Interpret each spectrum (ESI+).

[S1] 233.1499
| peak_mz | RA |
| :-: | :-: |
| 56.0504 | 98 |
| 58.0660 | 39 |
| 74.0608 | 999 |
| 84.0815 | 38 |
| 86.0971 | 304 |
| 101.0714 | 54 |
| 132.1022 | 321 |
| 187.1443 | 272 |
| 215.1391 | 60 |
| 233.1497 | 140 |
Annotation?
Likely formula C10H20N2O4 ([M+H]+, ion C10H21N2O4+). Class: Carboxylic acids and derivatives. Confidence 0.99. Elutes at 0.5 min.
Peak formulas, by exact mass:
- 56.0504 C3H6N+ (C7H15NO4 lost)
- 74.0608 C3H8NO+ (C7H13NO3 lost)
- 86.0971 C5H12N+ (C5H9NO4 lost)
- 101.0714 C4H9N2O+ (C6H12O3 lost)
- 132.1022 C6H14NO2+ (C4H7NO2 lost)
- 187.1443 C9H19N2O2+ (CH2O2 lost)
- 215.1391 C10H19N2O3+ (H2O lost)
- 233.1497 C10H21N2O4+ (precursor)
Ranked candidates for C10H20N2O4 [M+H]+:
- Threonylleucine, CC(C)CC(NC(=O)C(N)C(C)O)C(=O)O 30%
- Thr-Ile, CCC(C)C(NC(=O)C(N)C(C)O)C(=O)O 10%
- none of these 60%

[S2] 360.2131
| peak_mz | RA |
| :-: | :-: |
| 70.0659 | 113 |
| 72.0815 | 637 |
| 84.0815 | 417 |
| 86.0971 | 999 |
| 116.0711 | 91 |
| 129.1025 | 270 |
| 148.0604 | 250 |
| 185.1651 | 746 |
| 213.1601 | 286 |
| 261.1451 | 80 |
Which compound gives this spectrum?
[M+H]+ of C16H29N3O6; a weak lead is Leu-Val-Glu, CC(C)CC(N)C(=O)NC(C(=O)NC(CCC(=O)O)C(=O)O)C(C)C or something close to it. Class: Polypeptides. Confidence 0.51. Elutes at 0.7 min.
Peak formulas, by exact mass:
- 70.0659 C4H8N+
- 72.0815 C4H10N+
- 84.0815 C5H10N+
- 86.0971 C5H12N+
- 116.0711 C5H10NO2+
- 129.1025 C6H13N2O+
- 148.0604 C5H10NO4+
- 185.1651 C10H21N2O+ (C6H9NO5 lost)
- 213.1601 C11H21N2O2+ (C5H9NO4 lost)
- 261.1451 C11H21N2O5+ (C5H9NO lost)
Ranked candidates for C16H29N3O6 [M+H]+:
- Val-Ile-Glu, CCC(C)C(NC(=O)C(N)C(C)C)C(=O)NC(CCC(=O)O)C(=O)O 6%
- Leu-Val-Glu, CC(C)CC(N)C(=O)NC(C(=O)NC(CCC(=O)O)C(=O)O)C(C)C 4%
- Ile-Val-Glu, CCC(C)C(N)C(=O)NC(C(=O)NC(CCC(=O)O)C(=O)O)C(C)C 4%
- none of these 86%

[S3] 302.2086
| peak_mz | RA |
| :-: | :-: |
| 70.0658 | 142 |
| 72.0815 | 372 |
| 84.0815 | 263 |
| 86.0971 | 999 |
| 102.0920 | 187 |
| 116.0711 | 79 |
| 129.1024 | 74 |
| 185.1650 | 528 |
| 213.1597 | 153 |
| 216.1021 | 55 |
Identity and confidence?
[M+H]+ of C14H27N3O4; a weak lead is Ile-Val-Ala, CCC(C)C(N)C(=O)NC(C(=O)NC(C)C(=O)O)C(C)C or something close to it. Confidence 0.50. Elutes at 0.7 min.
Peak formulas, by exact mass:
- 70.0658 C4H8N+
- 72.0815 C4H10N+
- 84.0815 C5H10N+
- 86.0971 C5H12N+
- 102.0920 C5H12NO+
- 116.0711 C5H10NO2+ (C9H18N2O2 lost)
- 129.1024 C6H13N2O+ (C8H15NO3 lost)
- 185.1650 C10H21N2O+ (C4H7NO3 lost)
- 213.1597 C11H21N2O2+ (C3H7NO2 lost)
Ranked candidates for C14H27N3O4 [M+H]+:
- Ile-Val-Ala, CCC(C)C(N)C(=O)NC(C(=O)NC(C)C(=O)O)C(C)C 24%
- Val-Ile-Ala, CCC(C)C(NC(=O)C(N)C(C)C)C(=O)NC(C)C(=O)O 4%
- Leu-Val-Ala, CC(C)CC(N)C(=O)NC(C(=O)NC(C)C(=O)O)C(C)C 3%
- none of these 69%

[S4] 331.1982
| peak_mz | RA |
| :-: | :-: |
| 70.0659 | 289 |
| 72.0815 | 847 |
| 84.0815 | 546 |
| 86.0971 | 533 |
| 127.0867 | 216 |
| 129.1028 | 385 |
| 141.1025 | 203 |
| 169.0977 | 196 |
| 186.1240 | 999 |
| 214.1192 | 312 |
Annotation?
[M+H]+ of C14H26N4O5; a weak lead is Asn-Val-Val, CC(C)C(NC(=O)C(NC(=O)C(N)CC(N)=O)C(C)C)C(=O)O or something close to it. Class: Polypeptides. Confidence 0.51. Elutes at 0.7 min.
Peak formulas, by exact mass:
- 70.0659 C4H8N+
- 72.0815 C4H10N+
- 84.0815 C5H10N+
- 86.0971 C5H12N+
- 127.0867 C6H11N2O+
- 129.1028 C6H13N2O+
- 141.1025 C7H13N2O+ (C7H14N2O4 lost)
- 169.0977 C8H13N2O2+ (C6H14N2O3 lost)
- 186.1240 C8H16N3O2+ (C6H11NO3 lost)
- 214.1192 C9H16N3O3+ (C5H11NO2 lost)
Ranked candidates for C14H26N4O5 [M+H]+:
- Asn-Val-Val, CC(C)C(NC(=O)C(NC(=O)C(N)CC(N)=O)C(C)C)C(=O)O 35%
- Gln-Ala-Leu, CC(C)CC(NC(=O)C(C)NC(=O)C(N)CCC(N)=O)C(=O)O 4%
- none of these 61%

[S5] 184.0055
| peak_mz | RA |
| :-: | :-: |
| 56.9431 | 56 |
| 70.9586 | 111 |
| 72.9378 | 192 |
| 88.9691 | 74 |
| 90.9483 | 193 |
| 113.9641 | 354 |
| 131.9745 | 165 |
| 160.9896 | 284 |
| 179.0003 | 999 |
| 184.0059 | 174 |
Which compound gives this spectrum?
Likely inorganic or metal-containing ion. Confidence 0.80. Elutes at 1.0 min.

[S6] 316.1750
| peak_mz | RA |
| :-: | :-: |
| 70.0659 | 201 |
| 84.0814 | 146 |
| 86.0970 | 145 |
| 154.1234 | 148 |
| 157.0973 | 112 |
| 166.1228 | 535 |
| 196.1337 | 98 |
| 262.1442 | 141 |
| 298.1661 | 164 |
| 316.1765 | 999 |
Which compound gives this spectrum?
Ion formula C15H26NO6+; adduct and structure open. A better scan would help confirm this. Confidence 0.92. Elutes at 1.1 min.
Peak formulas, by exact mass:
- 70.0659 C4H8N+
- 84.0814 C5H10N+
- 86.0970 C5H12N+
- 154.1234 C9H16NO+ (C6H10O5 lost)
- 166.1228 C10H16NO+ (C5H10O5 lost)
- 196.1337 C11H18NO2+ (C4H8O4 lost)
- 262.1442 C15H20NO3+ (3 H2O lost)
- 298.1661 C15H24NO5+ (H2O lost)
- 316.1765 C15H26NO6+ (precursor)

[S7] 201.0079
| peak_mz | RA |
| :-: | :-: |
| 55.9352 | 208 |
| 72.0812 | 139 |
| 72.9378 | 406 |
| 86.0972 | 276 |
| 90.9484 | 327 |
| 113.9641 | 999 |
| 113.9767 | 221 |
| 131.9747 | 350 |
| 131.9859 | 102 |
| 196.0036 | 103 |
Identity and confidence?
Likely inorganic or metal-containing ion. Confidence 0.80. Elutes at 1.2 min.

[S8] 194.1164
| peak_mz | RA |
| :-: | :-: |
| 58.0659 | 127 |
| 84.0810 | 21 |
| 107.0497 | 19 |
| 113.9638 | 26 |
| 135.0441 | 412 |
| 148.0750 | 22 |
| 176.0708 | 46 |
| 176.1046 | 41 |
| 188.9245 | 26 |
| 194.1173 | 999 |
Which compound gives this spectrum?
Likely formula C11H15NO2 ([M+H]+, ion C11H16NO2+). Confidence 0.72. Elutes at 1.2 min.
Peak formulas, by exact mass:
- 58.0659 C3H8N+ (C8H8O2 lost)
- 84.0810 C5H10N+ (C6H6O2 lost)
- 107.0497 C7H7O+ (C4H9NO lost)
- 135.0441 C8H7O2+ (C3H9N lost)
- 194.1173 C11H16NO2+ (precursor)
Ranked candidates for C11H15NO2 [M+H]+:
- Butyl 4-aminobenzoate, CCCCOC(=O)c1ccc(N)cc1 7%
- pentyl pyridine-4-carboxylate, CCCCCOC(=O)c1ccncc1 4%
- none of these 89%

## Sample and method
Source: Homo sapiens
Mass spectrometer: Q Exactive
Extract: methanol-water (1:1)
Method: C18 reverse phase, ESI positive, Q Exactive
Treatment: anti-inflammatory diet
Clinical group: rheumatoid arthritis
Time: visit T1
Material: feces
Title: Pilot Anti-inflammatory Diet in Rheumatoid Arthritis Patients with Active Disease
Accession: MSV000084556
